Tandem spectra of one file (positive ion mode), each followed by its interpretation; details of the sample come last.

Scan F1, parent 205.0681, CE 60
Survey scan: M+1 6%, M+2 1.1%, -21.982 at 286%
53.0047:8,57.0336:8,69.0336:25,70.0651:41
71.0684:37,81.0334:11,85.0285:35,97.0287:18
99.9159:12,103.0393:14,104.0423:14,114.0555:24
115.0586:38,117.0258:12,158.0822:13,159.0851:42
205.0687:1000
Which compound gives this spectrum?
By mass alone: 114.0555 C5H8NO2+, 81.0334 C5H5O+, 70.0651 C4H8N+, 69.0336 C4H5O+. Commonly read as 70.0651 (proline immonium), though other structures fit. RT 0.5 min.

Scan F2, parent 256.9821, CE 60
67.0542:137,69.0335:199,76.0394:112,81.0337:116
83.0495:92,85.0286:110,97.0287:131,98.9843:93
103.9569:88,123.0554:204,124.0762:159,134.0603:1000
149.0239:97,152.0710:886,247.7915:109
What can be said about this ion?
By mass alone: 76.0394 C2H6NO2+. RT 0.5 min.

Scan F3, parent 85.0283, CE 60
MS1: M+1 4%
55.0181:126 [C3H3O+],57.0337:236 [C3H5O+],85.0285:1000 [C4H5O2+ (precursor)]
What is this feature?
Composition C4H5O2+; not identified further. Possibly formed in the source. Estimated probability 1.00. RT 0.5 min.

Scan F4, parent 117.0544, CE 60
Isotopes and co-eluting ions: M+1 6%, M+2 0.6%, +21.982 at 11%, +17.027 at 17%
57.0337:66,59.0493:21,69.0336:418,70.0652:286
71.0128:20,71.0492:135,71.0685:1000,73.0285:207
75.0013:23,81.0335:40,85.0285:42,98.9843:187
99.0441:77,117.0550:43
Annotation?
Mass differences fit CH2O2 to 71.0492. By mass alone: 99.0441 C5H7O2+, 73.0285 C3H5O2+, 71.0492 C4H7O+, 69.0336 C4H5O+, 57.0337 C3H5O+. RT 0.5 min.

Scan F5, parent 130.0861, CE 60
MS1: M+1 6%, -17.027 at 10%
56.0497:39,84.0445:47 [C4H6NO+],84.0809:1000 [C5H10N+],130.0864:139 [C6H12NO2+ (precursor)]
What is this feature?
Tentatively Pipecolic acid, O=C(O)C1CCCCN1 (C6H11NO2, [M+H]+). Likely class: Carboxylic acids and derivatives. Estimated probability 0.61. RT 0.5 min.
Possible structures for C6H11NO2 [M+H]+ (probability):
0.61 Pipecolic acid, O=C(O)C1CCCCN1
0.39 none of these

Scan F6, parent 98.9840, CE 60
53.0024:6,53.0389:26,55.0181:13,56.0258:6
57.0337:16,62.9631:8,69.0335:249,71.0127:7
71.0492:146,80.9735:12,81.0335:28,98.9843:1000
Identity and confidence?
Unknown. The spectrum may be mixed. RT 0.5 min.

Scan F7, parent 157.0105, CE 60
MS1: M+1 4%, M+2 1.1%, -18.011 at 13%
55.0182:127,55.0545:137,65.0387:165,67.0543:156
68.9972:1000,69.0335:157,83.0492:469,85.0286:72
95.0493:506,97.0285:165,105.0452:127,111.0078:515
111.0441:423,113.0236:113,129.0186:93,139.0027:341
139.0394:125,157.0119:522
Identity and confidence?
Tentative composition C4H6NaO5+. Another ion of the same compound would help confirm this. RT 0.6 min.

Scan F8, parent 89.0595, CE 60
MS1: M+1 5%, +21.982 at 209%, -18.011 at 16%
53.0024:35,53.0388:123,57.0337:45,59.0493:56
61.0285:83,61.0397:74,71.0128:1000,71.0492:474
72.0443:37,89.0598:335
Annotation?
Likely formula C4H8O2 ([M+H]+, ion C4H9O2+). RT 0.6 min.

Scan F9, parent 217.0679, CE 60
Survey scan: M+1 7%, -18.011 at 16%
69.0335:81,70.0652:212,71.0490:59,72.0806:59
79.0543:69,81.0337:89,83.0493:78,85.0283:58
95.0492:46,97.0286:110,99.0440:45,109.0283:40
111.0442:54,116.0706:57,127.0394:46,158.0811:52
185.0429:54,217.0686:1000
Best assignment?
Mass differences fit CH4O to 185.0429. By mass alone: 81.0337 C5H5O+, 79.0543 C6H7+, 71.0490 C4H7O+, 70.0652 C4H8N+. Commonly read as 70.0652 (proline immonium), though other structures fit. RT 0.6 min.

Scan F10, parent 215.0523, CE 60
65.9723:58,67.0544:60 [C5H7+],69.0336:144 [C4H5O+],72.0809:71
81.0333:88 [C5H5O+],82.0650:76,85.0279:56 [C4H5O2+],91.0541:111
95.0493:174 [C6H7O+],95.0853:92,96.0526:92,99.0445:63 [C5H7O2+]
105.0446:139,112.0759:68,149.8479:67,187.1235:209
215.0517:1000 [C7H12NaO6+ (precursor)]
What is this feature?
Likely formula C7H12O6 ([M+Na]+, ion C7H12NaO6+). Another ion of the same compound would help confirm this. Estimated probability 0.86. The spectrum may be mixed. RT 0.6 min.

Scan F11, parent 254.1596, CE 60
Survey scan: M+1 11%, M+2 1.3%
55.0544:477 [C4H7+],62.0600:394 [C2H8NO+],67.0543:748 [C5H7+],69.0334:1000 [C4H5O+]
69.0699:525 [C5H9+],79.0543:375 [C6H7+],81.0335:825 [C5H5O+],81.0700:454 [C6H9+]
83.0854:430 [C6H11+],85.0286:883 [C4H5O2+],95.0852:380 [C7H11+],97.0287:410 [C5H5O2+]
99.0443:414 [C5H7O2+],105.0449:361,121.1019:369 [C9H13+],129.0547:405 [C6H9O3+]
153.0658:775,183.0294:399
What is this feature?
Tentative composition C10H24NO6+. This scan alone may not settle the call. Estimated probability 0.73. RT 0.6 min.

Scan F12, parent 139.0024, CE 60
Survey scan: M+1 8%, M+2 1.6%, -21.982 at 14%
55.0181:84 [C3H3O+],65.0386:220,66.0339:34,67.0542:33
68.9972:1000 [C3HO2+],83.0492:73,84.9597:29,93.0336:56
93.0448:202,95.0493:55,97.0076:30,97.0286:30
105.0449:27,111.0078:241 [C5H3O3+],111.0235:36,111.0442:201
121.0291:59,121.0399:348
What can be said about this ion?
Tentative composition C6H3O4+. Estimated probability 0.87. RT 0.6 min.

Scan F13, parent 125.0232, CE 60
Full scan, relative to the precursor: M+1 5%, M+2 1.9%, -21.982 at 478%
51.0232:52 [C4H3+],55.0181:100 [C3H3O+],68.9971:51 [C3HO2+],69.0336:425 [C4H5O+]
71.0128:120 [C3H3O2+],78.9971:59,79.0179:409 [C5H3O+],79.0543:132
81.0334:39,83.0492:42,95.0493:41,97.0077:167
97.0285:1000 [C5H5O2+],97.0649:63,105.0448:38,107.0327:46
111.0234:185,125.0236:474 [C6H5O3+ (precursor)]
Annotation?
Tentative composition C6H5O3+. Estimated probability 0.74. RT 0.6 min.
Possible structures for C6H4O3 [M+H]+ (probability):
0.13 4-oxopyran-3-carbaldehyde, O=Cc1coccc1=O
0.06 O=C1C=CC(O)=CC1=O (in silico)
0.81 none of these

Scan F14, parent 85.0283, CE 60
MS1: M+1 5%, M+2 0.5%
55.0181:131 [C3H3O+],57.0337:244 [C3H5O+],85.0285:1000 [C4H5O2+ (precursor)]
Which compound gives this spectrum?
Composition C4H5O2+; not identified further. Possibly formed in the source. Estimated probability 1.00. RT 0.6 min.

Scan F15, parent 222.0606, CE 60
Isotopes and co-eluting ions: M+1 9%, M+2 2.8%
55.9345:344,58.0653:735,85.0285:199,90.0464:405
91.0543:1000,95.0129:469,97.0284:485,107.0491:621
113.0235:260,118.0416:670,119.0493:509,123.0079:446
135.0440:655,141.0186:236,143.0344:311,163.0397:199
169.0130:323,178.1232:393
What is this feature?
Tentative composition C7H12NO7+. The call may need more than this one scan. RT 0.6 min.

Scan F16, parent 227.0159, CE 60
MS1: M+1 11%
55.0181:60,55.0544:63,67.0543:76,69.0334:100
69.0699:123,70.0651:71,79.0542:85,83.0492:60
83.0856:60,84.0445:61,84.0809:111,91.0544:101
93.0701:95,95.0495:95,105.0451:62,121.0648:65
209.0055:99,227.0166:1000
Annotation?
Mass differences fit H2O to 209.0055. By mass alone: 69.0334 C4H5O+, 55.0181 C3H3O+. RT 0.6 min.

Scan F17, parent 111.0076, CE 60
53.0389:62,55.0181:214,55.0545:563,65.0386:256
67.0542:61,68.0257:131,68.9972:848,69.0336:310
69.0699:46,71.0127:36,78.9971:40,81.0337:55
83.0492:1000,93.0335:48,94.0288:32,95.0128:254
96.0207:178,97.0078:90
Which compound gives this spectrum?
Tentative composition C5H3O3+. The spectrum may be mixed. RT 0.7 min.

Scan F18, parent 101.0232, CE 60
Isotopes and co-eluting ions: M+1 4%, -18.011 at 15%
53.0025:20,53.0388:79,55.0181:410 [C3H3O+],55.0545:663
57.0337:174 [C3H5O+],59.0493:307,64.9271:32,68.9971:133 [C3HO2+]
69.0335:136,71.0128:360 [C3H3O2+],71.0378:46,71.0492:87
73.0285:704 [C3H5O2+],73.0649:45,83.0127:185 [C4H3O2+],83.0492:553
98.9845:36,101.0235:1000 [C4H5O3+ (precursor)]
Identity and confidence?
Likely formula C4H4O3 ([M+H]+, ion C4H5O3+). Estimated probability 0.89. RT 0.7 min.

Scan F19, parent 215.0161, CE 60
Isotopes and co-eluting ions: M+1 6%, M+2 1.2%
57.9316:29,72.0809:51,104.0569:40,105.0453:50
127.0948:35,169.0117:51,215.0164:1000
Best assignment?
Tentative composition C6H8NaO7+. This scan alone may not settle the call. RT 0.7 min.

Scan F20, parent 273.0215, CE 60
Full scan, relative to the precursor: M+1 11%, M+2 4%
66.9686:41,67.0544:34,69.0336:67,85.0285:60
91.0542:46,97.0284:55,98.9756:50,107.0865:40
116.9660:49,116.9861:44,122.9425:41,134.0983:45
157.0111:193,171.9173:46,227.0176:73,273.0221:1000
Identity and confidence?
By mass alone: 85.0285 C4H5O2+, 69.0336 C4H5O+, 67.0544 C5H7+. RT 0.7 min.

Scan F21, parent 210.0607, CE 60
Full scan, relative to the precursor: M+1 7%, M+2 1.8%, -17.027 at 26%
61.0285:25,68.9972:716 [C3HO2+],69.0335:112 [C4H5O+],70.0368:93
84.0526:43,85.0286:36,86.0318:34,87.0077:124 [C3H3O3+]
111.0078:311 [C5H3O3+],112.0478:27,115.0029:50 [C4H3O4+],129.0183:1000 [C5H5O4+]
130.0584:39,139.0027:406,147.0289:317 [C5H7O5+],148.0688:24
157.0133:431 [C6H5O5+],175.0240:168 [C6H7O6+]
Annotation?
Likely Citric acid, O=C(O)CC(O)(CC(=O)O)C(=O)O (C6H8O7, [M+NH4]+). Likely class: Carboxylic acids and derivatives. Estimated probability 0.82. RT 0.7 min.
Possible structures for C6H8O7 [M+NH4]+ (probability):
0.82 Citric acid, O=C(O)CC(O)(CC(=O)O)C(=O)O
0.18 none of these

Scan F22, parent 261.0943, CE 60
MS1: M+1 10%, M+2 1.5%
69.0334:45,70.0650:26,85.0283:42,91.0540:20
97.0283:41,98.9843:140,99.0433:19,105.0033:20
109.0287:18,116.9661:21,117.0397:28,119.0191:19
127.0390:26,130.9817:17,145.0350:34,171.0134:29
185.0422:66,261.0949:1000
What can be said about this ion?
By mass alone: 109.0287 C6H5O2+, 97.0283 C5H5O2+, 91.0540 C7H7+, 85.0283 C4H5O2+, 70.0650 C4H8N+, 69.0334 C4H5O+. Commonly read as 70.0650 (proline immonium), though other structures fit. RT 0.7 min.

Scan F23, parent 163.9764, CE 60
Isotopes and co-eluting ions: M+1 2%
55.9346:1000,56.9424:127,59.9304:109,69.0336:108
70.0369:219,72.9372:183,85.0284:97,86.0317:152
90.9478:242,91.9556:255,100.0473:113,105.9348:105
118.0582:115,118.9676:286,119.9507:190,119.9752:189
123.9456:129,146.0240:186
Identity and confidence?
Likely inorganic or metal-containing ion. Estimated probability 0.80. RT 0.8 min.

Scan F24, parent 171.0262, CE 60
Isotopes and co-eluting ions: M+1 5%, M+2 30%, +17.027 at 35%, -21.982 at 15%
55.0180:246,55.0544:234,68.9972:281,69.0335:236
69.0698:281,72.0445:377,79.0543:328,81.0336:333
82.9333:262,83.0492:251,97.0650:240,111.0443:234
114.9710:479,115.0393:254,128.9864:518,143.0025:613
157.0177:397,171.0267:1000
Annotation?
Tentative composition C5H8NaO5+. Some main peaks are unassigned, so the spectrum may be mixed. RT 0.8 min.

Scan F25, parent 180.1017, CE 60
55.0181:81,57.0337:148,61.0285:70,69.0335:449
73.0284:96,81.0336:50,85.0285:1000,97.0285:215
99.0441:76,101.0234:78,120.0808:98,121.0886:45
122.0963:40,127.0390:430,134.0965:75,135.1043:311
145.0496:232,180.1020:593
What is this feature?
By mass alone: 134.0965 C9H12N+, 120.0808 C8H10N+, 99.0441 C5H7O2+, 97.0285 C5H5O2+, 85.0285 C4H5O2+, 81.0336 C5H5O+, 73.0284 C3H5O2+, 69.0335 C4H5O+, 61.0285 C2H5O2+, 57.0337 C3H5O+, 55.0181 C3H3O+. The spectrum may be mixed. RT 0.8 min.

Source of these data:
MS platform: Thermo Q Exactive Orbitrap
Run type: pooled QC
Method: positive mode, data-dependent top5 MS2
Run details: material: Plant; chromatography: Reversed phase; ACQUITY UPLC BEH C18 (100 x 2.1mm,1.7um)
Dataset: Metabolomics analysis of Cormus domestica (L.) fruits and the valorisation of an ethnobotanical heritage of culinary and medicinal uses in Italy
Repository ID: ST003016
